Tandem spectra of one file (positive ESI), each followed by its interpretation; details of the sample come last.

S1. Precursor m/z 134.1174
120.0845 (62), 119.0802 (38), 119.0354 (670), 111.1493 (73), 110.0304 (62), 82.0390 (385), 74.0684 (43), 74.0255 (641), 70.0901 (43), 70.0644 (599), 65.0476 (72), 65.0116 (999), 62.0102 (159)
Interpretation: Likely formula C6H15NO2 ([M+H]+, ion C6H16NO2+). Much of the strong signal is not assigned to this ion. RT 1.3 min.

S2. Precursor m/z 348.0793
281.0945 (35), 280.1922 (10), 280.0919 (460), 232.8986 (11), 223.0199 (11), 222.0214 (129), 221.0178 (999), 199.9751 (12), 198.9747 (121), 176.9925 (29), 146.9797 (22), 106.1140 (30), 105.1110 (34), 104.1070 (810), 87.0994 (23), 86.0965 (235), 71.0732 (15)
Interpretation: Fragments with one fitting formula: 104.1070 C5H14NO+, 86.0965 C5H12N+. Often a marker: 104.1070 (choline), 86.0965 (leucine or isoleucine immonium); isomers are possible. No formula scored well. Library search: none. RT 1.0 min.

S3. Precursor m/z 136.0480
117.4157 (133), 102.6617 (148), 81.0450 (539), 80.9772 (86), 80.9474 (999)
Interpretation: The ion is C4H7N3NaO+. This ion alone may not settle the call. Much of the strong signal is not assigned to this ion. RT 1.3 min.

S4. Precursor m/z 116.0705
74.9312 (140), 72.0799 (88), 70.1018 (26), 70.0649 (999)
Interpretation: Likely formula C5H9NO2 ([M+H]+, ion C5H10NO2+). Likely class: Carboxylic acids and derivatives. RT 1.2 min.
Chance of each structure for C5H9NO2 [M+H]+: Proline, O=C(O)C1CCCN1, p=0.26; Allylglycine, C=CCC(N)C(=O)O, p=0.06; none of these, p=0.68
Peaks: 72.0799: C4H10N+ loss of CO2; 70.0649: C4H8N+ loss of CH2O2

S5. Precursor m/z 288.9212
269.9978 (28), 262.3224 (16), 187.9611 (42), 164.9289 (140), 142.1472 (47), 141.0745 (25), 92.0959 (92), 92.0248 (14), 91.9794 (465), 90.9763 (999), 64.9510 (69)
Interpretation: Likely inorganic or metal-containing ion. RT 1.0 min.

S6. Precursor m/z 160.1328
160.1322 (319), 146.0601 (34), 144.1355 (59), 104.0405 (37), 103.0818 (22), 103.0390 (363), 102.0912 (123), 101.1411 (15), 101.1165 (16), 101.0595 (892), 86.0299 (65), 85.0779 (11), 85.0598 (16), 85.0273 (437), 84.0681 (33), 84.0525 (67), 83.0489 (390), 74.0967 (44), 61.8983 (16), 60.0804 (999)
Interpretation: [M]+ of C8H18NO2; best candidate, uncertain: (2-hydroxy-4-oxopentyl)-trimethylazanium, CC(=O)CC(O)C[N+](C)(C)C. A better scan would help confirm this. RT 1.3 min.
Chance of each structure for C8H18NO2 [M]+: (2-hydroxy-4-oxopentyl)-trimethylazanium, CC(=O)CC(O)C[N+](C)(C)C, p=0.56; none of these, p=0.44
Peaks: 160.1322: C8H18NO2+ (precursor); 102.0912: C5H12NO+ loss of C3H6O; 101.0595: C5H9O2+ loss of C3H9N; 85.0273: C4H5O2+ loss of C4H13N; 83.0489: C5H7O+ loss of C3H11NO; 74.0967: C4H12N+ loss of C4H6O2; 60.0804: C3H10N+ loss of C5H8O2

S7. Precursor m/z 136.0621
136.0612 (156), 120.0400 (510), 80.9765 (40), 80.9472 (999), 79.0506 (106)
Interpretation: Best ion formula, uncertain: C5H6N5+. A better scan would help confirm this. Much of the strong signal is not assigned to this ion. RT 1.4 min.

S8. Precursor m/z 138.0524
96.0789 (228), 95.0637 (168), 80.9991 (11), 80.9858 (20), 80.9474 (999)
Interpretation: The ion is C5H9NNaO2+. This ion alone may not settle the call. Much of the strong signal is not assigned to this ion. RT 1.3 min.

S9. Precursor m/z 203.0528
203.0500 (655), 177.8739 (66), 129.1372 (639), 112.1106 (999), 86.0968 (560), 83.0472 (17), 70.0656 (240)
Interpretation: No formula scored well. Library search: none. RT 1.2 min.

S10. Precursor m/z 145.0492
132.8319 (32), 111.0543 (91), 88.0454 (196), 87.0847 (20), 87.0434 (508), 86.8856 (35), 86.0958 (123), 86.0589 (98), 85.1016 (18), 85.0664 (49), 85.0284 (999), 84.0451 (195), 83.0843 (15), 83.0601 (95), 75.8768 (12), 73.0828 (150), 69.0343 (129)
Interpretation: Losses from the precursor: C2H4O2 to 85.0284. Fragments with one fitting formula: 87.0434 C4H7O2+, 85.0284 C4H5O2+, 84.0451 C4H6NO+, 69.0343 C4H5O+. Often a marker: 84.0451 (glutamate or glutamine fragment); isomers are possible. No formula scored well. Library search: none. RT 1.5 min.

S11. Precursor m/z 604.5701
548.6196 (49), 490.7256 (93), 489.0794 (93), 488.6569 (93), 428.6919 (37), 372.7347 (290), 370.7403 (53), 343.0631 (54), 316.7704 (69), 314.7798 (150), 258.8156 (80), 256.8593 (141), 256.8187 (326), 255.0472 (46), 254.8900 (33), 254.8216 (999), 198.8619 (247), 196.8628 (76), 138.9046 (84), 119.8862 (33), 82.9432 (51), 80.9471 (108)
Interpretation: Likely inorganic or metal-containing ion. RT 1.2 min.

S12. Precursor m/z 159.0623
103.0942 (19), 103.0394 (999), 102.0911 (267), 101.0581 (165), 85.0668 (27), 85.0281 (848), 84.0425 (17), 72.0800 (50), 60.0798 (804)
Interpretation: Best ion formula, uncertain: C5H12NaO4+. The call may need more than this one scan. RT 1.3 min.
Chance of each structure for C5H12O4 [M+Na]+: Pentaerythritol, OCC(CO)(CO)CO, p=0.12; 2-Methylerythritol, CC(O)(CO)C(O)CO, p=0.05; 5-Deoxyribitol, CC(O)C(O)C(O)CO, p=0.03; none of these, p=0.80
Peaks: 103.0394: C4H7O3+ loss of CH5NaO; 85.0281: C4H5O2+ loss of CH7NaO2

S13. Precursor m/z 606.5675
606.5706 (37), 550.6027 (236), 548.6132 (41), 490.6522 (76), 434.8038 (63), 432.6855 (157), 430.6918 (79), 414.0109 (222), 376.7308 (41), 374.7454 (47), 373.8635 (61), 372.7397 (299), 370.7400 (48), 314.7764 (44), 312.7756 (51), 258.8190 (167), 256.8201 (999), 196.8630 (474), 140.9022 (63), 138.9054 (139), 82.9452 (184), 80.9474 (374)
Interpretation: Likely inorganic or metal-containing ion. RT 1.3 min.

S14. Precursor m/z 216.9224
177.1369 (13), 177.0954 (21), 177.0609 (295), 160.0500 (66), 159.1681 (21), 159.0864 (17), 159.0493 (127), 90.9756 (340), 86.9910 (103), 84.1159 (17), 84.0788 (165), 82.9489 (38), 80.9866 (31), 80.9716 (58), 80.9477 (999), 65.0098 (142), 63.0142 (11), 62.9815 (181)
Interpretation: Probably not a sample metabolite as such: salt cluster ion, C2O2ClF3Na3+. A better scan would help confirm this. RT 1.0 min.

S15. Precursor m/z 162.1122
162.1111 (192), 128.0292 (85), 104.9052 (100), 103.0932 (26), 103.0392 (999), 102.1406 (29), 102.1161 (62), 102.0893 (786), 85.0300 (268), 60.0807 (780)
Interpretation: The ion is C7H16NO3+. A better scan would help confirm this. RT 1.2 min.
Peaks: 162.1111: C7H16NO3+ (precursor); 103.0392: C4H7O3+ loss of C3H9N; 60.0807: C3H10N+ loss of C4H6O3

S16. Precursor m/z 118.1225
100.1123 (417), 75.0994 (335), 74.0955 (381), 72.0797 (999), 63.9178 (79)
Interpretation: Likely formula C6H15NO ([M+H]+, ion C6H16NO+). RT 1.3 min.

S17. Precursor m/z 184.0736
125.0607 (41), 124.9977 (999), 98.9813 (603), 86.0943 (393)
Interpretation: The ion is C5H15NO4P+. A better scan would help confirm this. Much of the strong signal is not assigned to this ion. RT 1.3 min.

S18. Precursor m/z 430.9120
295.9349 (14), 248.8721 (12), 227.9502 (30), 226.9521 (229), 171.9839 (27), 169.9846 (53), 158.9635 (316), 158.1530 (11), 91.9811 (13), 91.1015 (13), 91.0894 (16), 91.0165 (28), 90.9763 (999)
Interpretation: Likely inorganic or metal-containing ion. RT 1.0 min.

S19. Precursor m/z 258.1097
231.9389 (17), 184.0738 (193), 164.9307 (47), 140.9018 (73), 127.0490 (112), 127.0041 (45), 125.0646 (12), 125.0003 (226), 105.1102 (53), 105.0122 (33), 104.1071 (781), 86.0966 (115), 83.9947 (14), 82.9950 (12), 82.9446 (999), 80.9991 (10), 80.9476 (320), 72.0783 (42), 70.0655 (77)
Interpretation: The ion is C8H21NO6P+. RT 1.3 min.

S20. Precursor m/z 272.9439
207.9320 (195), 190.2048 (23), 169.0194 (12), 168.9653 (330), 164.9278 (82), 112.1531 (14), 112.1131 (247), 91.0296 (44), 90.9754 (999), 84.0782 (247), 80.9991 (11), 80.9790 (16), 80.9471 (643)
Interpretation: Likely inorganic or metal-containing ion. RT 1.0 min.

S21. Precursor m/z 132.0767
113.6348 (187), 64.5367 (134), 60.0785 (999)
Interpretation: The ion is C4H10N3O2+. A better scan would help confirm this. Much of the strong signal is not assigned to this ion. RT 1.2 min.

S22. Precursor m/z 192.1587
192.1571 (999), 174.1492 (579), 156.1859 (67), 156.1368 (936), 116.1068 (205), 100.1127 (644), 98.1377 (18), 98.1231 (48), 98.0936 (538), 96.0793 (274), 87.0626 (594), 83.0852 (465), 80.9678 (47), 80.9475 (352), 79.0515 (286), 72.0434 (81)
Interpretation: Losses from the precursor: H2O to 174.1492, 2 H2O to 156.1368. Fragments with one fitting formula: 174.1492 C9H20NO2+, 100.1127 C6H14N+. No formula scored well. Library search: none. RT 1.4 min.

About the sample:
Source: Homo sapiens
Mass spectrometer: 6540 Q-TOF LC/MS
Treatment: unstimulated control
Time: 16 h
Material: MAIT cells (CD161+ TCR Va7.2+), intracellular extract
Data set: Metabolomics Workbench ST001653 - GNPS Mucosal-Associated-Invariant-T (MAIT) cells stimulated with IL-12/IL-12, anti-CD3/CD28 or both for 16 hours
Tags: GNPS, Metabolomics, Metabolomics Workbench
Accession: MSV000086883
